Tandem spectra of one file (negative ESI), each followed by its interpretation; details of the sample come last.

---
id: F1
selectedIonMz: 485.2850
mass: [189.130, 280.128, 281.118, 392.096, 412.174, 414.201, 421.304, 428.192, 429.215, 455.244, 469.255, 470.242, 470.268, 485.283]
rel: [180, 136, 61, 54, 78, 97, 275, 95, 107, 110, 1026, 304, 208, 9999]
ann: ["C13H17O-", null, null, null, null, null, null, null, null, null, "C28H38O4P-", null, null, "C29H42O4P- (precursor)"]
Result: Tentatively CC(C)(C)c1cc2c(c(C(C)(C)C)c1)OP(=O)(O)Oc1c(cc(C(C)(C)C)cc1C(C)(C)C)C2 (C29H43O4P, [M-H]-). A better scan would help confirm this. (p = 0.58). tR 110 s. CE 20.
Ranked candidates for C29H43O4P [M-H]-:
  CC(C)(C)c1cc2c(c(C(C)(C)C)c1)OP(=O)(O)Oc1c(cc(C(C)(C)C)cc1C(C)(C)C)C2 (0.58)
  something else (0.42)

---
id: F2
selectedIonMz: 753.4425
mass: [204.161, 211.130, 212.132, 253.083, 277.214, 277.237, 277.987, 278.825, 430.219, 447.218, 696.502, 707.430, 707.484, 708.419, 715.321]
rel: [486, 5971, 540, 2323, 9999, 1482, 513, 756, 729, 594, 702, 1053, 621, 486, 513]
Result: Ranked ion formulas (unconfirmed): C35H65N2O15- (score 0.13, explains 81%). tR 139 s. CE 20.

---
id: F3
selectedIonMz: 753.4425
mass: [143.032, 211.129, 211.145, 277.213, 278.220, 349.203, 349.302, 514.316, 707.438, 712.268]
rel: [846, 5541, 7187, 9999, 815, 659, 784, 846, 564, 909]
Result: Ranked ion formulas (unconfirmed): C35H65N2O15- (score 0.22, explains 93%). tR 139 s. CE 20.

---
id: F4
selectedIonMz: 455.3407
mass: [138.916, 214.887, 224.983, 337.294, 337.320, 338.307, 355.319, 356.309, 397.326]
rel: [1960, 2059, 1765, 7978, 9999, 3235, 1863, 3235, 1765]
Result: Tentative composition C26H47O6-. A better scan would help confirm this. Some main peaks are unassigned, so the spectrum may be mixed. tR 180 s. CE 20.

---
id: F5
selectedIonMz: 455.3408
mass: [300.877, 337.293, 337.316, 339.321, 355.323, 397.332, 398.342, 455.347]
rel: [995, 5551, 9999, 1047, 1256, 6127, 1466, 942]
ann: [null, "C25H37-", null, null, "C22H43O3-", "C24H45O4-", null, null]
Result: Tentative composition C26H47O6-. A better scan would help confirm this. (p = 0.88). tR 180 s. CE 20.

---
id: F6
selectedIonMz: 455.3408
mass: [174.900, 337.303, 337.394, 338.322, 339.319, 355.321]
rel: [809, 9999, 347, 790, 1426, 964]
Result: Tentative composition C26H47O6-. A better scan would help confirm this. Some main peaks are unassigned, so the spectrum may be mixed. tR 180 s. CE 20.

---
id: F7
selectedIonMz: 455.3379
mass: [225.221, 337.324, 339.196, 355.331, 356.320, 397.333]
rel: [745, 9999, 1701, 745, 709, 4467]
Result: Tentative composition C26H47O6-. A better scan would help confirm this. Some main peaks are unassigned, so the spectrum may be mixed. tR 181 s. CE 20.

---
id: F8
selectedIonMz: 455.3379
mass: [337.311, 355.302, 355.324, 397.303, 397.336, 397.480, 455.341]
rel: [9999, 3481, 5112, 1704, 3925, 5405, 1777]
ann: ["C22H41O2-", "C25H39O-", "C22H43O3-", null, "C24H45O4-", null, "C26H47O6- (precursor)"]
Result: Tentative composition C26H47O6-. (p = 0.89). tR 181 s. CE 20.

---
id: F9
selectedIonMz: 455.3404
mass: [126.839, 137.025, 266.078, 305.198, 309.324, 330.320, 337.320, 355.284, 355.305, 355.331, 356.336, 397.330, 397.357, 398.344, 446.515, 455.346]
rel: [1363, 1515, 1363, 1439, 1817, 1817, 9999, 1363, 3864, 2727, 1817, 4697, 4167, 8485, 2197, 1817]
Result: Tentative composition C26H47O6-. A better scan would help confirm this. Some main peaks are unassigned, so the spectrum may be mixed. tR 181 s. CE 20.

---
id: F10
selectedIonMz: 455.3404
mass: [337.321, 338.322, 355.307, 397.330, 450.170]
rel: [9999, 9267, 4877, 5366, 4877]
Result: Tentative composition C26H47O6-. A better scan would help confirm this. tR 181 s. CE 20.

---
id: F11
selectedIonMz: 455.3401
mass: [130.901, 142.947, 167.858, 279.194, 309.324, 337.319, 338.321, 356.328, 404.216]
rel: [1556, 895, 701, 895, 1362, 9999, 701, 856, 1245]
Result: Tentative composition C26H47O6-. Some main peaks are unassigned, so the spectrum may be mixed. tR 182 s. CE 20.

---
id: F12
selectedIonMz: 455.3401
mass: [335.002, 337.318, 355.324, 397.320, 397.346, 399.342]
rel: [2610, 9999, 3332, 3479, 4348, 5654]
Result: Tentative composition C26H47O6-. A better scan would help confirm this. Some main peaks are unassigned, so the spectrum may be mixed. tR 182 s. CE 20.

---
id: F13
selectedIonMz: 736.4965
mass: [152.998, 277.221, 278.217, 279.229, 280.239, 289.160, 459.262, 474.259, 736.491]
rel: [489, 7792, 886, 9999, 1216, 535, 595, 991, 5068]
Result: Tentative composition C41H71NO8P-. A better scan would help confirm this. Some main peaks are unassigned, so the spectrum may be mixed. tR 200 s. CE 20.

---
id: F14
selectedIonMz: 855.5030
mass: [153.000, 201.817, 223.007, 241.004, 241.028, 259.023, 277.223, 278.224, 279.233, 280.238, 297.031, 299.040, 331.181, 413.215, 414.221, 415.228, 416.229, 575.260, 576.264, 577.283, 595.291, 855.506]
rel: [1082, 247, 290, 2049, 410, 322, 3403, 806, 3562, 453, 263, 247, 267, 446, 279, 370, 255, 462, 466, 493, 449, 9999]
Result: Ion formula C45H76O13P-; adduct and structure open. A better scan would help confirm this. tR 205 s. CE 20.

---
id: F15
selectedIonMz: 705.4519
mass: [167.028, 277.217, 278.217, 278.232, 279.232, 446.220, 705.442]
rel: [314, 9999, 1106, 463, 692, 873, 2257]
ann: [null, "C18H29O2-", null, null, "C18H31O2-", null, null]
Result: [M-H]- of C40H67O8P; a weak lead is CCC=CCC=CCC=CCCCCCCCC(=O)OCC(COP(=O)(O)OC)OC(=O)CCCCCCCC=CCC=CCC=CCC or something close to it. Class: Glycerophospholipids. (p = 0.53). tR 208 s. CE 20.
Ranked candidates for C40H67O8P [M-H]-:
  CCC=CCC=CCC=CCCCCCCCC(=O)OCC(COP(=O)(O)OC)OC(=O)CCCCCCCC=CCC=CCC=CCC (0.53)
  CCC=CCC=CCC=CCCCCCCCCCC(=O)OC(COC(=O)CCCCCC=CCC=CCC=CCC)COP(=O)(O)OC (0.06)
  something else (0.41)

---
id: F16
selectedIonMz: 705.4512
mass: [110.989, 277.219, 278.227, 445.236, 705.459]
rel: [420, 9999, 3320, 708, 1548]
ann: [null, "C18H29O2-", null, "C22H38O7P-", "C40H66O8P- (precursor)"]
Result: [M-H]- of C40H67O8P; probably CCC=CCC=CCC=CCCCCCCCC(=O)OCC(COP(=O)(O)OC)OC(=O)CCCCCCCC=CCC=CCC=CCC or a near isomer. (p = 0.74). tR 210 s. CE 20.
Ranked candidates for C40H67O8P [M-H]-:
  CCC=CCC=CCC=CCCCCCCCC(=O)OCC(COP(=O)(O)OC)OC(=O)CCCCCCCC=CCC=CCC=CCC (0.74)
  CCC=CCC=CCC=CCC=CCCCCCCC(=O)OC(COC(=O)CCCCCCCC=CCC=CCCC)COP(=O)(O)OC (0.04)
  something else (0.22)

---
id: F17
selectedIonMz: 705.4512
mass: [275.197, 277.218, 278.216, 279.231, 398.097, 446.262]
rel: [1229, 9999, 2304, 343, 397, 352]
ann: [null, "C18H29O2-", null, null, null, null]
Result: [M-H]- of C40H67O8P; probably CCC=CCC=CCC=CCCCCCCCC(=O)OCC(COP(=O)(O)OC)OC(=O)CCCCCCCC=CCC=CCC=CCC or a near isomer. Class: Glycerophospholipids. (p = 0.72). tR 211 s. CE 20.
Ranked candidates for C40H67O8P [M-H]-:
  CCC=CCC=CCC=CCCCCCCCC(=O)OCC(COP(=O)(O)OC)OC(=O)CCCCCCCC=CCC=CCC=CCC (0.72)
  CCC=CCC=CCC=CCC=CCCCCCCC(=O)OC(COC(=O)CCCCCCCC=CCC=CCCC)COP(=O)(O)OC (0.04)
  something else (0.24)

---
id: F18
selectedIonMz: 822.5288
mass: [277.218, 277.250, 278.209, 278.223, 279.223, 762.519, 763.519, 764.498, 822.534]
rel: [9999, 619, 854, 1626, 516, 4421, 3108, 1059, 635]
ann: ["C18H29O2-", null, null, null, null, null, null, null, "C45H77NO10P- (precursor)"]
Result: Tentatively the lipid PC 36:6 (C44H76NO8P, [M+HCOO]-). (p = 0.60). tR 217 s. CE 20.

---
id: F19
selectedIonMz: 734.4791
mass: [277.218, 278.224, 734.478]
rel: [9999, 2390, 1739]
ann: ["C18H29O2-", null, "C41H69NO8P- (precursor)"]
Result: Likely the lipid PE 36:6 (C41H70NO8P, [M-H]-). (p = 0.87). tR 217 s. CE 20.

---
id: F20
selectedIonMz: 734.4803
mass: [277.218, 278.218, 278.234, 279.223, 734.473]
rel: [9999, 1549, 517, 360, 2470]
ann: ["C18H29O2-", null, "C14H32NO4-", null, "C41H69NO8P- (precursor)"]
Result: Likely the lipid PE 36:6 (C41H70NO8P, [M-H]-). (p = 0.86). tR 218 s. CE 20.

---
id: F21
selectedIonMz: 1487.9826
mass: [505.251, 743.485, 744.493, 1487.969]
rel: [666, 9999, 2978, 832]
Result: Ion formula C80H145O20P2-; adduct and structure open. This ion alone may not settle the call. Some main peaks are unassigned, so the spectrum may be mixed. tR 219 s. CE 20.

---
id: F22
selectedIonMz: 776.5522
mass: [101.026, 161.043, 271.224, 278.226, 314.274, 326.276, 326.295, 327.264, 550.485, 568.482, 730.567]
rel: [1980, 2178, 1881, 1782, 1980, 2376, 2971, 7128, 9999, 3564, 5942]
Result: Tentative composition C41H78NO12-. A better scan would help confirm this. tR 220 s. CE 20.

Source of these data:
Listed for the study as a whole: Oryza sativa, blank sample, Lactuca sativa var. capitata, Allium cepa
Mass spectrometer: Waters Xevo G2 Q-Tof
Run details: growth med: soil (promix and vermiculite); cultivar: Trevino; organism: Cichorium intybus; tissue: leaf, stem
Data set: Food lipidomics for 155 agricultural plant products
